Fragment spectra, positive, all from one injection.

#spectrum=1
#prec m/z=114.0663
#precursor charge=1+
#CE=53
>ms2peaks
MZ=114.066 | height=100 | label=C4H8N3O+ precursor
MZ=86.071 | height=7 | label=C3H8N3+ (loss of CO)
MZ=104.082 | height=3
MZ=72.044 | height=2 | label=C3H6NO+ (loss of CH2N2)
$$$$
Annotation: [M+H]+ of C4H7N3O, probably Creatinine, CN1CC(=O)NC1=N. (p = 0.71). Observed at 690 s.
Candidates, with the chance of each: Creatinine, CN1CC(=O)NC1=N as [M+H]+, p=71% | Creatine, CN(CC(=O)O)C(=N)N as [M+H-H2O]+, p=5% | other, p=24%

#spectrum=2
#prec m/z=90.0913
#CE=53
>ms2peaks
MZ=72.081 | height=100 | label=C4H10N+ (loss of H2O)
MZ=90.091 | height=54 | label=C4H12NO+ precursor
MZ=70.065 | height=8
MZ=56.050 | height=3
MZ=57.057 | height=1
$$$$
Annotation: [M+H]+ of C4H11NO, probably Dimethylethanolamine, CN(C)CCO. Class: Organonitrogen compounds. (p = 0.77) The spectrum may be mixed. Observed at 687 s.
Candidates for C4H11NO [M+H]+, with the chance of each: Dimethylethanolamine, CN(C)CCO, p=77% | other, p=23%

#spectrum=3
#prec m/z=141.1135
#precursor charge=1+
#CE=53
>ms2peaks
MZ=141.114 | height=100 | label=C6H13N4+ precursor
MZ=100.076 | height=46
MZ=112.087 | height=41 | label=C5H10N3+ (loss of CH3N)
MZ=85.076 | height=26 | label=C4H9N2+ (loss of C2H4N2)
MZ=98.071 | height=9 | label=C4H8N3+ (loss of C2H5N)
MZ=58.065 | height=8 | label=C3H8N+ (loss of C3H5N3)
MZ=58.029 | height=6
MZ=95.060 | height=5 | label=C5H7N2+ (loss of CH6N2)
MZ=92.002 | height=2
MZ=69.034 | height=2
$$$$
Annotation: Ion formula C6H13N4+; adduct and structure open. Class: Diazinanes. (p = 0.99). Observed at 664 s.

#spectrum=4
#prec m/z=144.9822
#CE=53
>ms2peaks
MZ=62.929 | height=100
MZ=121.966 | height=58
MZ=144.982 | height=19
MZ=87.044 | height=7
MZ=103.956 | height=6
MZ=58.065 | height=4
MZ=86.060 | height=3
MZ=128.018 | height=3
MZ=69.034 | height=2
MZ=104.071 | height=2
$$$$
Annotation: Likely inorganic or metal-containing ion. (p = 0.80). Observed at 665 s.

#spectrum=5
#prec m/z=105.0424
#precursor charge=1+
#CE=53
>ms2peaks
MZ=64.016 | height=100 | label=C2H3NNa+ (loss of C2H3N)
MZ=88.047 | height=13
MZ=70.037 | height=9
MZ=65.038 | height=8
$$$$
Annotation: Tentative composition C4H6N2Na+. (p = 0.52). Observed at 664 s.

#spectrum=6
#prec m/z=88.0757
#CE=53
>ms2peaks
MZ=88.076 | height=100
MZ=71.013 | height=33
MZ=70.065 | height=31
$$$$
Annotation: C4H10NO+; most likely C4H9NO as [M+H]+. No structure assigned. Observed at 681 s.

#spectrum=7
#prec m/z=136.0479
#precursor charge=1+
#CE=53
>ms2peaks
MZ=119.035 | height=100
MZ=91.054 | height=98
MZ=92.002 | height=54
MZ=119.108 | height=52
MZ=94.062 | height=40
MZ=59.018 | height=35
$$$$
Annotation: Ion formula C4H7N3NaO+; adduct and structure open. This ion alone may not settle the call. Observed at 680 s.

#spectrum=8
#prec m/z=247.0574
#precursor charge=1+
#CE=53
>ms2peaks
MZ=98.984 | height=100 | label=H4O4P+
MZ=173.021 | height=16 | label=C3H10O6P+ (loss of C3H6O2)
MZ=247.057 | height=4 | label=C6H16O8P+ precursor
MZ=116.995 | height=2
MZ=75.044 | height=2
MZ=92.003 | height=2
MZ=140.011 | height=1
MZ=57.034 | height=1
$$$$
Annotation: [M+H]+ of C6H15O8P, probably glycero-3-phospho-(1'-glycerol), O=P(O)(OCC(O)CO)OCC(O)CO. (p = 0.72). Observed at 677 s.
Candidates for C6H15O8P [M+H]+, with the chance of each: glycero-3-phospho-(1'-glycerol), O=P(O)(OCC(O)CO)OCC(O)CO, p=72% | O=P(O)(OCC(O)CO)OC(CO)CO, p=4% | other, p=24%

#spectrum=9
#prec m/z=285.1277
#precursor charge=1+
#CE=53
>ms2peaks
MZ=154.059 | height=100 | label=C4H9N3NaO2+
MZ=136.048 | height=87 | label=C4H7N3NaO+
MZ=65.895 | height=4
MZ=103.024 | height=4
$$$$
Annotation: Tentative composition C8H18N6NaO4+. This ion alone may not settle the call. (p = 0.71). Observed at 681 s.

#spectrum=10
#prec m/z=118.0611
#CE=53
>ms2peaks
MZ=72.081 | height=100
MZ=72.056 | height=69
MZ=118.061 | height=64 | label=C3H8N3O2+ precursor
MZ=76.039 | height=58 | label=C2H6NO2+ (loss of CH2N2)
MZ=101.035 | height=42 | label=C3H5N2O2+ (loss of NH3)
MZ=55.055 | height=21
MZ=73.040 | height=19 | label=C2H5N2O+ (loss of CH3NO)
MZ=58.065 | height=18
MZ=55.029 | height=13 | label=C2H3N2+ (loss of CH5NO2)
MZ=59.073 | height=8
$$$$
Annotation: C3H8N3O2+; most likely C3H7N3O2 as [M+H]+. No structure assigned. Class: Carboxylic acids and derivatives. (p = 0.97). Observed at 693 s.

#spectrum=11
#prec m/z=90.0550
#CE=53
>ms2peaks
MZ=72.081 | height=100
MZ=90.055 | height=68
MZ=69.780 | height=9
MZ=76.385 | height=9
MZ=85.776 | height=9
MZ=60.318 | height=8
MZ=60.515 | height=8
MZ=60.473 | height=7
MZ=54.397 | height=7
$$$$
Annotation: Ion formula C3H8NO2+; adduct and structure open. This scan alone may not settle the call. Observed at 677 s.

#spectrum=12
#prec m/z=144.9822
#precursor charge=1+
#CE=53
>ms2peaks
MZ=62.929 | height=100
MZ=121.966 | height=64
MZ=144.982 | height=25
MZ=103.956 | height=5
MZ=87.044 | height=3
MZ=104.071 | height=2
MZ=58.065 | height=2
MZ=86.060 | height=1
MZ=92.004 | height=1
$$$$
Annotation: Likely inorganic or metal-containing ion. (p = 0.80). Observed at 687 s.

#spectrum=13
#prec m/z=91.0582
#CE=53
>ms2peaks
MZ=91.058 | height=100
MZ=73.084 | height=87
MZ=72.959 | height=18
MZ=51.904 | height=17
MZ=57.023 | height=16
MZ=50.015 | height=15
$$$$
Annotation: Ion formula C3H8NO2+; adduct and structure open. What was isolated is the M+1 isotope of that ion. Observed at 668 s.

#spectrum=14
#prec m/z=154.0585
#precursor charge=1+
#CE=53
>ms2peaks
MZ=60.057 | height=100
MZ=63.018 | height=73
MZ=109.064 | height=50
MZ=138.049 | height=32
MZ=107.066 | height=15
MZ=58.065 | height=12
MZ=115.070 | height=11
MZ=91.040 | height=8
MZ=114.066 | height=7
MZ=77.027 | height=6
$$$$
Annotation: Tentative composition C4H9N3NaO2+. Observed at 680 s.

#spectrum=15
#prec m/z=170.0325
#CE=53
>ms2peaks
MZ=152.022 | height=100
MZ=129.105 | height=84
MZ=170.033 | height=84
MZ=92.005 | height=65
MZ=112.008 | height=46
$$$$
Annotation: Ion formula C4H9KN3O2+; adduct and structure open. This ion alone may not settle the call. Some main peaks are unassigned, so the spectrum may be mixed. Observed at 671 s.

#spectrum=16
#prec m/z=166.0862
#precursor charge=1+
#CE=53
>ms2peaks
MZ=78.067 | height=100
MZ=120.081 | height=81 | label=C8H10N+ (loss of CH2O2)
MZ=60.057 | height=76
MZ=125.076 | height=45
MZ=103.054 | height=35 | label=C8H7+ (loss of CH5NO2)
MZ=107.066 | height=33
MZ=95.049 | height=8 | label=C6H7O+ (loss of C3H5NO)
MZ=91.054 | height=6 | label=C7H7+ (loss of C2H5NO2)
MZ=79.055 | height=3
MZ=93.070 | height=3
$$$$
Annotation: Ion formula C9H12NO2+; adduct and structure open. (p = 1.00). Observed at 671 s.

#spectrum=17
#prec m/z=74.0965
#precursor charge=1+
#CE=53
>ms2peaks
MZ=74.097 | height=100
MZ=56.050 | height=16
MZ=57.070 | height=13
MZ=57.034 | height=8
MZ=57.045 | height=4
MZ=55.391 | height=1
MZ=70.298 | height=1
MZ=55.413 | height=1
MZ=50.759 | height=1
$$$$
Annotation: Ion formula C4H12N+; adduct and structure open. Observed at 693 s.

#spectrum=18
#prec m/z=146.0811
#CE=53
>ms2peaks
MZ=72.081 | height=100 | label=C4H10N+ (loss of C2H2O3)
MZ=62.929 | height=35
MZ=100.075 | height=32 | label=C5H10NO+ (loss of CH2O2)
MZ=146.081 | height=31 | label=C6H12NO3+ precursor
MZ=128.071 | height=29 | label=C6H10NO2+ (loss of H2O)
MZ=64.016 | height=28
MZ=82.065 | height=25 | label=C5H8N+ (loss of CH2O2 + H2O)
MZ=55.054 | height=23 | label=C4H7+ (loss of C2H5NO3)
MZ=58.065 | height=21 | label=C3H8N+ (loss of C3H4O3)
MZ=81.033 | height=21 | label=C5H5O+ (loss of CH7NO2)
$$$$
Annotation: C6H12NO3+; most likely C6H11NO3 as [M+H]+. No structure assigned. Class: Carboxylic acids and derivatives. (p = 0.86). Observed at 668 s.
Candidates for C6H11NO3 [M+H]+, with the chance of each: O=C(O)C1CCC(O)CN1, p=7% | 3-amino-4-methyl-2-oxopentanoic acid, CC(C)C(N)C(=O)C(=O)O, p=5% | 2-formamido-3-methylbutanoic acid, CC(C)C(NC=O)C(=O)O, p=5% | other, p=83%

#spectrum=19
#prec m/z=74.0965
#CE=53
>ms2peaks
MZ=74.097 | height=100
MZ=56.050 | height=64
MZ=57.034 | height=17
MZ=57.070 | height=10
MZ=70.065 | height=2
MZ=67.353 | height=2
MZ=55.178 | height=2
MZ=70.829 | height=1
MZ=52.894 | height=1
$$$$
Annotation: Tentative composition C4H12N+. Observed at 671 s.

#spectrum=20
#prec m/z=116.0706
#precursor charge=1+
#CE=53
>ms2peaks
MZ=70.065 | height=100 | label=C4H8N+ (loss of CH2O2)
MZ=116.071 | height=17 | label=C5H10NO2+ precursor
MZ=88.039 | height=3
MZ=71.013 | height=2
MZ=92.005 | height=1
$$$$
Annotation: C5H10NO2+; most likely C5H9NO2 as [M+H]+. No structure assigned. Class: Carboxylic acids and derivatives. (p = 0.77). Observed at 674 s.
Candidates for C5H9NO2 [M+H]+, with the chance of each: Proline, O=C(O)C1CCCN1, p=17% | other, p=83%

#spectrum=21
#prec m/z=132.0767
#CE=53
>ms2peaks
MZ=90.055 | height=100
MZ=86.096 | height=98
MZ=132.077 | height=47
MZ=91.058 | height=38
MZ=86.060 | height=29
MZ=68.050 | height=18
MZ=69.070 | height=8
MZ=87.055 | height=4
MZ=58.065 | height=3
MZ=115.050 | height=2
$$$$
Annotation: [M+H]+ of C4H9N3O2, probably Creatine, CN(CC(=O)O)C(=N)N. The spectrum may be mixed. Observed at 668 s.

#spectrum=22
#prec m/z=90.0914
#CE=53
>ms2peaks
MZ=72.081 | height=100 | label=C4H10N+ (loss of H2O)
MZ=90.091 | height=57 | label=C4H12NO+ precursor
MZ=70.065 | height=10
MZ=57.058 | height=3
MZ=56.050 | height=3
$$$$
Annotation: [M+H]+ of C4H11NO, probably Dimethylethanolamine, CN(C)CCO. Class: Organonitrogen compounds. (p = 0.77) The spectrum may be mixed. Observed at 665 s.
Candidates for C4H11NO [M+H]+, with the chance of each: Dimethylethanolamine, CN(C)CCO, p=77% | other, p=23%

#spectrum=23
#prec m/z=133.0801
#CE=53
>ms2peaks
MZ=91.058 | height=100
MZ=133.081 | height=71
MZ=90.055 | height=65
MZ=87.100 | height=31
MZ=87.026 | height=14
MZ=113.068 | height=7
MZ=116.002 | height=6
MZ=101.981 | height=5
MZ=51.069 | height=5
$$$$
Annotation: Ion formula C4H10N3O2+; adduct and structure open. What was isolated is the M+1 isotope of that ion. Observed at 694 s.

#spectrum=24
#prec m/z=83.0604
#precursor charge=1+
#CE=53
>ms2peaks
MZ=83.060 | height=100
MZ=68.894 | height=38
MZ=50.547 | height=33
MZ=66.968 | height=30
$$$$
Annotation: Tentative composition C4H7N2+. This scan alone may not settle the call. Some main peaks are unassigned, so the spectrum may be mixed. Observed at 683 s.

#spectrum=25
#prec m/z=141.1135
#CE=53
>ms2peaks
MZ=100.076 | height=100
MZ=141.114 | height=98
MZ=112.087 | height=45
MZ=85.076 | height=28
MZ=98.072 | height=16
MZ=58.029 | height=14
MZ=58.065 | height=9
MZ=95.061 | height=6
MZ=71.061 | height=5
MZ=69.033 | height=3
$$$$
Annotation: Ion formula C6H13N4+; adduct and structure open. Observed at 687 s.

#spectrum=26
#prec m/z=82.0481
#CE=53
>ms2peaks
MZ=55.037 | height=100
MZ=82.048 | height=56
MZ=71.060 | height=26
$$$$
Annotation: Ion formula C4H5N2+; adduct and structure open. What was isolated is the M+1 isotope of that ion. Observed at 684 s.

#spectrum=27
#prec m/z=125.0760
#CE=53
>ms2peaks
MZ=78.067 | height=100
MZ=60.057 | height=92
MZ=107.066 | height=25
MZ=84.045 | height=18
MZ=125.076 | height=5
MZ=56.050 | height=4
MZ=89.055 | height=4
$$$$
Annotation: Neutral losses: H2O to 107.066. Formula: undetermined. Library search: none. Observed at 690 s.

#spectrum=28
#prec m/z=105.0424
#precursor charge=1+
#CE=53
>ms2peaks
MZ=64.016 | height=100 | label=C2H3NNa+ (loss of C2H3N)
MZ=95.049 | height=3
$$$$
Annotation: Tentative composition C4H6N2Na+. This ion alone may not settle the call. (p = 0.89). Observed at 687 s.

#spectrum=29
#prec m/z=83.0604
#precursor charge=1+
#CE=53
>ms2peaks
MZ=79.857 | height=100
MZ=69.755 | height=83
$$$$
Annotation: Ion formula C4H7N2+; adduct and structure open. This scan alone may not settle the call. Some main peaks are unassigned, so the spectrum may be mixed. Observed at 664 s.

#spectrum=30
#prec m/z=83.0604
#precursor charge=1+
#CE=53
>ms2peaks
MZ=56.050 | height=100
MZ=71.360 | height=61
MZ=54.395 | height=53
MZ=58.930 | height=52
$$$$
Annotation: Ion formula C4H7N2+; adduct and structure open. This scan alone may not settle the call. Some main peaks are unassigned, so the spectrum may be mixed. Observed at 687 s.

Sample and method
Instrument: Thermo Q Exactive Orbitrap
Study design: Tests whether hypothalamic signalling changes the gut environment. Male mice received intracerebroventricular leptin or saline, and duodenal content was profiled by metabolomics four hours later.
Run type: pooled QC
Sample metadata: sample source: Quality Control; chromatography: HILIC; Merck SeQuant ZIC-HILIC (150 x 2.1 mm, 5 µm); material: Duodenum; treatment group: Quality Control
Data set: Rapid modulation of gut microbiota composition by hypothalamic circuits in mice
